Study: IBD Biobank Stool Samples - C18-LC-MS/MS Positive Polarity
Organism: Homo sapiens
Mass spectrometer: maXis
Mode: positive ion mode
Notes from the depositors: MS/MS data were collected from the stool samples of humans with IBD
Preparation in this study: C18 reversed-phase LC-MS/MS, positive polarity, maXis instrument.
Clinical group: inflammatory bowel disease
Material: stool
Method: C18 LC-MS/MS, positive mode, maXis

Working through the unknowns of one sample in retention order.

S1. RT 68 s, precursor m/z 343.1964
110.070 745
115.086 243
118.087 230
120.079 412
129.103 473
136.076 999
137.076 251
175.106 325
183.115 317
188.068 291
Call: Low-mass fragments fit 136.076 C8H10NO+, 118.087 C5H12NO2+, 115.086 C5H11N2O+. Formula: undetermined. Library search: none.

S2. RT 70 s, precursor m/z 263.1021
104.053 246
117.059 228
130.065 326 C9H8N+ loss of C4H7NO4
132.080 799 C9H10N+ loss of C4H5NO4
132.103 317
142.033 388
144.081 999 C10H10N+ loss of C3H5NO4
146.061 473
159.091 822 C10H11N2+ loss of C3H4O4
203.084 262
Call: Likely formula C13H14N2O4 ([M+H]+, ion C13H15N2O4+). (p = 0.80).
Possible structures for C13H14N2O4 [M+H]+ (probability): 3-(1H-indol-3-yl)-2-(methoxycarbonylamino)propanoic acid, COC(=O)NC(Cc1c[nH]c2ccccc12)C(=O)O 10% | 2-[(2-hydroxyacetyl)amino]-3-(1H-indol-3-yl)propanoic acid, O=C(CO)NC(Cc1c[nH]c2ccccc12)C(=O)O (in silico) 4% | not listed 86%

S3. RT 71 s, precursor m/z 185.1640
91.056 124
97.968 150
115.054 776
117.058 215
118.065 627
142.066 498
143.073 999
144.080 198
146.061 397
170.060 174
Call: Formula: undetermined. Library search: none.

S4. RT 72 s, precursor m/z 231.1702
101.138 57
116.071 999 C5H10NO2+ loss of C6H13NO
117.028 59 C3H5N2O3+ loss of C8H18
117.071 153
130.063 82
132.084 97
132.102 177 C6H14NO2+ loss of C5H9NO
143.118 59 C7H15N2O+ loss of C4H8O2
176.072 73
229.155 73
Call: Likely formula C11H22N2O3 ([M+H]+, ion C11H23N2O3+). Likely class: Carboxylic acids and derivatives. (p = 0.76)

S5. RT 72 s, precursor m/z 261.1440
130.049 283 C5H8NO3+ loss of C6H13NO2
130.064 345 C9H8N+ loss of C2H13NO5
132.081 623 C9H10N+ loss of C2H11NO5
142.051 387 C9H6N2+•
144.081 857 C10H10N+ loss of CH11NO5
159.091 999 C10H11N2+ loss of CH10O5
160.093 285
169.083 236
170.061 515
198.111 355 C10H16NO3+ loss of CH5NO2
Call: Best ion formula, uncertain: C11H21N2O5+. The call may need more than this one scan. (p = 0.58)

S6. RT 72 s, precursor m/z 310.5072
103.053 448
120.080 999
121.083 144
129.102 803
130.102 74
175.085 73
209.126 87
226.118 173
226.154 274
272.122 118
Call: Low-mass fragments fit 103.053 C8H7+. Formula: undetermined. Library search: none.

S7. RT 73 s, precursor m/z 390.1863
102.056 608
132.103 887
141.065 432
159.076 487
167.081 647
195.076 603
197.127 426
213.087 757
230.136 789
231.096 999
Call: Low-mass fragments fit 132.103 C6H14NO2+, 102.056 C4H8NO2+. Formula: undetermined. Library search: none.

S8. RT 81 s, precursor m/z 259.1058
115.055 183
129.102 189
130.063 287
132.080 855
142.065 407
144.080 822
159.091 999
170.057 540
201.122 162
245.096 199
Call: Losses from the precursor: C5H7NO3 to 130.063. Low-mass fragments fit 159.091 C10H11N2+, 142.065 C10H8N+, 132.080 C9H10N+. Formula: undetermined. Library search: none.
